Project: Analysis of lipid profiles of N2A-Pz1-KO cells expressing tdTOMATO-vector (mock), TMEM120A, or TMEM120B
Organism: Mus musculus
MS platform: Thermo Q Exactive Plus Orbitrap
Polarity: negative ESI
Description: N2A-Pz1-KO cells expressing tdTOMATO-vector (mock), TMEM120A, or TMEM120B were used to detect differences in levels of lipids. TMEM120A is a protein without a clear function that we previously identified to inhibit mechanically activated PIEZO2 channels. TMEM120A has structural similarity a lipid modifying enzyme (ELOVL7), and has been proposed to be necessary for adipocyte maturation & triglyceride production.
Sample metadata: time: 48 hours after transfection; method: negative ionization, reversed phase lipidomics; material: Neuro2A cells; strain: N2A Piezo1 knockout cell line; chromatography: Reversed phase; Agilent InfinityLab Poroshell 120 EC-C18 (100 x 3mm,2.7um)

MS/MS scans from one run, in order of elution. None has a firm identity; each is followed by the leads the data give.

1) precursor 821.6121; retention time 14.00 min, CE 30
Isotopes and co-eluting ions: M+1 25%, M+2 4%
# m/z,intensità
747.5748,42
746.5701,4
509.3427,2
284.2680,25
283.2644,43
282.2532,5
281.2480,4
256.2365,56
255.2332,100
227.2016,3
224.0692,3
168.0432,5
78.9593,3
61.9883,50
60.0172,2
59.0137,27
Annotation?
Ion formula C44H87NO10P-; adduct and structure open. What was isolated is the M+1 isotope of that ion.

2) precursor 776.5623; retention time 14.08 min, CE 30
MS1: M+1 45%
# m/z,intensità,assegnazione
776.5651,44,precursor
702.5428,20,
640.2044,8,
493.3478,9,C29H50O4P-
466.3318,28,
448.3208,7,C23H47NO5P-
355.2622,8,
329.2495,15,C22H33O2-
327.2333,100,C22H31O2-
283.2400,35,
281.2489,19,C18H33O2-
253.2178,54,C16H29O2-
248.8896,6,
78.9593,17,O3P-
74.0703,7,
59.0136,16,C2H3O2-
Identity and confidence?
A weak lead: PE O-40:6, C45H80NO7P, [M-H]-.

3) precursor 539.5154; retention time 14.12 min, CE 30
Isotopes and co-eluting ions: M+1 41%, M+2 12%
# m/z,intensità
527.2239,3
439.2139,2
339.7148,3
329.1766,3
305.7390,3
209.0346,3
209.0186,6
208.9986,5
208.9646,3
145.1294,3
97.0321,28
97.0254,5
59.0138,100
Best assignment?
By mass alone: 59.0138 C2H3O2-. Tentative formulas, best first: C33H67N2O3- (33% of fragment height). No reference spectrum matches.

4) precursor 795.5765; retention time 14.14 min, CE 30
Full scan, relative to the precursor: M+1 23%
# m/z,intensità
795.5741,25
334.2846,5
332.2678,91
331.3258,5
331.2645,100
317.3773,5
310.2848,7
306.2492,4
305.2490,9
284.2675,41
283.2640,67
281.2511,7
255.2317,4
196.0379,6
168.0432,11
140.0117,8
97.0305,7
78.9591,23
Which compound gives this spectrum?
Lipid PE 40:4 (C45H82NO8P, [M-H]-); chains and positions are not fixed. What was isolated is the M+1 isotope of that ion.

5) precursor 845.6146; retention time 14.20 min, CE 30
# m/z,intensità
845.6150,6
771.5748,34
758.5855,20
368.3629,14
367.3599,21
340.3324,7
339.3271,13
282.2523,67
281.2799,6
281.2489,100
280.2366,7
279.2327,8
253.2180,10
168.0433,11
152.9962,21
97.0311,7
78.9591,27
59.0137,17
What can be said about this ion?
Ion formula C46H87NO10P-; adduct and structure open. What was isolated is the M+1 isotope of that ion.

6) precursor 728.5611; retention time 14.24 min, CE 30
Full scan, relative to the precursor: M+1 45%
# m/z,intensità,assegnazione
728.5623,33,precursor
466.3299,3,
464.3143,5,C23H47NO6P-
438.3006,5,C21H45NO6P-
307.3012,3,
307.2645,74,C20H35O2-
281.2487,100,C18H33O2-
279.2331,63,C18H31O2-
140.0116,4,C2H7NO4P-
97.0288,9,C5H5O2-
78.9592,4,O3P-
Best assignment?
Likely formula C41H80NO7P ([M-H]-, ion C41H79NO7P-). Likely class: Glycerophospholipids.

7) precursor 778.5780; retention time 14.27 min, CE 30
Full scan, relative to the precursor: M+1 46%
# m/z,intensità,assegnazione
778.5793,26,precursor
723.6764,4,
704.5627,23,
466.3319,10,C23H49NO6P-
454.9907,4,
448.3182,5,C23H47NO5P-
331.2630,6,C22H35O2-
329.2490,82,C22H33O2-
285.2580,9,C21H33-
255.2584,7,
255.2331,100,C16H31O2-
227.2024,16,C14H27O2-
200.9332,4,
97.0320,14,
97.0258,7,
79.9091,4,
78.9593,6,O3P-
59.0137,15,C2H3O2-
Best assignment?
Likely formula C45H82NO7P ([M-H]-, ion C45H81NO7P-).

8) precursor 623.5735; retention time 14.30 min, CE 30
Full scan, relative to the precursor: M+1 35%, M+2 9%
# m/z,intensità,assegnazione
563.5522,19,C36H71N2O2- (C2H4O2 lost)
549.7993,6,
388.8708,5,
325.3232,12,C20H41N2O-
297.2902,9,C18H37N2O-
259.8297,5,
244.9755,7,
232.9753,6,
202.2535,10,
149.8913,4,
135.9092,5,
125.9035,4,
124.9020,4,
97.0317,30,
76.0228,4,
59.0137,100,C2H3O2-
53.8969,4,
Which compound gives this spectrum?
Likely formula C36H72N2O2 ([M+CH3COO]-, ion C38H75N2O4-).
Structure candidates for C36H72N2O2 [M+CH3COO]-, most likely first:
  N-[2-(hexadecanoylamino)ethyl]octadecanamide, CCCCCCCCCCCCCCCCCC(=O)NCCNC(=O)CCCCCCCCCCCCCCC: 0.46
  none of these: 0.54

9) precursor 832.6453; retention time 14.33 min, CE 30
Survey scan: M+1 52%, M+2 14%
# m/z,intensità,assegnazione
758.6096,38,C43H85NO7P- (C3H6O2 lost)
494.3638,4,C25H53NO6P-
476.3513,2,
309.2800,37,C20H37O2-
281.2487,100,C18H33O2-
97.0294,4,
78.9590,3,
59.0137,13,C2H3O2-
Identity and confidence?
A weak lead: PC O-36:1, C44H88NO7P, [M+CH3COO]-.

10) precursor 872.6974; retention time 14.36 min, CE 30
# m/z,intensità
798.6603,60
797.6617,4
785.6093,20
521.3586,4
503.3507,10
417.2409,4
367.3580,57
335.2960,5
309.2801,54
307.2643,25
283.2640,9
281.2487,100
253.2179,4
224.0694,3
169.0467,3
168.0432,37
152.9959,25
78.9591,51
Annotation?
Likely formula C47H93N2O6P ([M+CH3COO]-, ion C49H96N2O8P-). Likely class: Sphingolipids. What was isolated is the M+1 isotope of that ion. The spectrum may be mixed.

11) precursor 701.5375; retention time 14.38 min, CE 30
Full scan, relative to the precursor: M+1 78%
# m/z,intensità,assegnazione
466.7137,2,
454.7625,2,
283.2653,4,C18H35O2-
281.2492,2,
152.9960,3,
97.0333,3,
97.0277,2,
70.9548,2,
59.0138,100,C2H3O2-
What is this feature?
Ion formula probably C43H73O7-.

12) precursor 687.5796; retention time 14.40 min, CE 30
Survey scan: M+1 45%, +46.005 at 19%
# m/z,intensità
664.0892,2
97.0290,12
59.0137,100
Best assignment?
Tentative formulas, best first: C40H79O8- (78% of fragment height). Under C40H79O8-: peaks explained: 97.0290 C5H5O2-, 59.0137 C2H3O2-. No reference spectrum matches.

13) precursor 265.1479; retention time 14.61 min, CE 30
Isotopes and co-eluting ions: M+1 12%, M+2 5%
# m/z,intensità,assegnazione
265.1480,100,precursor
205.0110,1,
178.8618,1,
121.0296,16,
104.8776,1,
97.9907,1,
97.0302,1,C5H5O2-
96.9602,30,HO4S-
Which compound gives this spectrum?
[M-H]- of C12H26O4S; probably Dodecyl sulfate, CCCCCCCCCCCCOS(=O)(=O)O or a near isomer. Likely class: Organic sulfuric acids and derivatives.
Structure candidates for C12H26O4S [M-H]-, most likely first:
  Dodecyl sulfate, CCCCCCCCCCCCOS(=O)(=O)O: 0.73
  none of these: 0.27

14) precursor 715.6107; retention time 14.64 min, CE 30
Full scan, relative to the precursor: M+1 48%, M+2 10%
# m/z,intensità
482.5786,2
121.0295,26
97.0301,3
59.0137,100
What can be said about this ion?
Tentative formulas, best first: C42H83O8- (71% of fragment height). Under C42H83O8-: fragments: 121.0295 C7H5O2-, 59.0137 C2H3O2-. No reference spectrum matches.

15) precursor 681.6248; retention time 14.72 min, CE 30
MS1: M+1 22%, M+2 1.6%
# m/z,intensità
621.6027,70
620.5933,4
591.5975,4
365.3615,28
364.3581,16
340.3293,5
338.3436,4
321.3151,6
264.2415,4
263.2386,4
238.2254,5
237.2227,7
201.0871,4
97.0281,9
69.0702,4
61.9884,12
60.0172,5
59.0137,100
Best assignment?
Ion formula C42H82NO5-; adduct and structure open. What was isolated is the M+1 isotope of that ion.

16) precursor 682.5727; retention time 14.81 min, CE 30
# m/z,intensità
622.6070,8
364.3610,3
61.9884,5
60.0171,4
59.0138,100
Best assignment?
Ion formula probably C41H77O7-. What was isolated is the M+1 isotope of that ion. The spectrum may be mixed.

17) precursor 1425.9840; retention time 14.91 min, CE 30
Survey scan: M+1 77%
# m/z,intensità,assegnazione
1425.9834,100,precursor
833.4740,2,
753.5144,3,
699.4998,3,
697.4819,21,
671.4658,22,
669.4513,3,
435.2516,2,
433.2338,5,C21H38O7P-
417.2416,9,
415.2256,11,
407.2196,6,C19H36O7P-
389.2098,12,
307.2650,2,
281.2486,69,C18H33O2-
279.2329,58,C18H31O2-
253.2175,62,C16H29O2-
152.9958,51,C3H6O5P-
Which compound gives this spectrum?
Ion formula probably C79H143O17P2-.

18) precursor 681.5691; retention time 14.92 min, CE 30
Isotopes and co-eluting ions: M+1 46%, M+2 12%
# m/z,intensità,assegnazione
621.6013,3,
97.0319,4,
59.0137,100,C2H3O2-
Annotation?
Ion formula probably C41H77O7-.

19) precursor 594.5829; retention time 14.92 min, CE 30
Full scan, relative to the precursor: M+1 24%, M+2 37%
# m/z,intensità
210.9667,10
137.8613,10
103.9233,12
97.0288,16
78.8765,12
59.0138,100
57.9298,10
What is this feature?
Tentative formulas, best first: C38H76NO3- (46% of fragment height). Top candidate: [M-H]- of C38H77NO3. Under C38H76NO3-: assigned ions: 97.0288 C5H5O2-, 59.0138 C2H3O2-. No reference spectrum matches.

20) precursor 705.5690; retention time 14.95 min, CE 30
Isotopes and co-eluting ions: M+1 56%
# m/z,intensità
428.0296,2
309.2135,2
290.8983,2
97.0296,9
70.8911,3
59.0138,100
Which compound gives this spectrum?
Tentative formulas, best first: C43H77O7- (68% of fragment height). Top candidate: [M-H]- of C43H78O7. Under C43H77O7-: peaks explained: 97.0296 C5H5O2-, 59.0138 C2H3O2-. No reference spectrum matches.

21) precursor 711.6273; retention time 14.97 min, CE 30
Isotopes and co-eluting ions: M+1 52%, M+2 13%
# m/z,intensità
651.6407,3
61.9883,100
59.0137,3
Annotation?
Tentative formulas, best first: C42H83N2O6- (94% of fragment height). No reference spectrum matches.

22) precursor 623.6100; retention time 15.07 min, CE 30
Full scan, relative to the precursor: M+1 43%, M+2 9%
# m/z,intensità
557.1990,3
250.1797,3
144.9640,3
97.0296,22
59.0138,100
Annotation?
By mass alone: 59.0138 C2H3O2-. Tentative formulas, best first: C39H79N2O3- (83% of fragment height). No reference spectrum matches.

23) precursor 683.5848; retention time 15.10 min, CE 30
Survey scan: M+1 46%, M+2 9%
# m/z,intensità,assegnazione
200.9494,2,
97.0320,6,
97.0253,2,
61.9883,5,
59.0137,100,C2H3O2-
Annotation?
Ion formula probably C41H79O7-.

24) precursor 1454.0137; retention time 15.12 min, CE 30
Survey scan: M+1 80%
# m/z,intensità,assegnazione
1454.0127,100,precursor
753.5153,3,
725.5209,2,
699.4976,17,
697.4835,20,
435.2521,6,
433.2394,4,
417.2412,13,
415.2254,11,
307.2630,3,
283.2658,2,
282.2526,6,
281.2487,97,C18H33O2-
280.2381,5,
279.2330,56,C18H31O2-
255.2342,3,
253.2172,10,C16H29O2-
152.9960,45,C3H6O5P-
Identity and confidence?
Ion formula probably C81H147O17P2-. This spectrum alone may not be enough to confirm it.

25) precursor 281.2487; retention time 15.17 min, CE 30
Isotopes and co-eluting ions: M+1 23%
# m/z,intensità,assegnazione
281.2487,100,precursor
193.9169,1,
97.0296,5,C5H5O2-
66.9055,1,
56.0424,1,
What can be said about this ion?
Ion formula probably C18H33O2-. May be an in-source fragment.
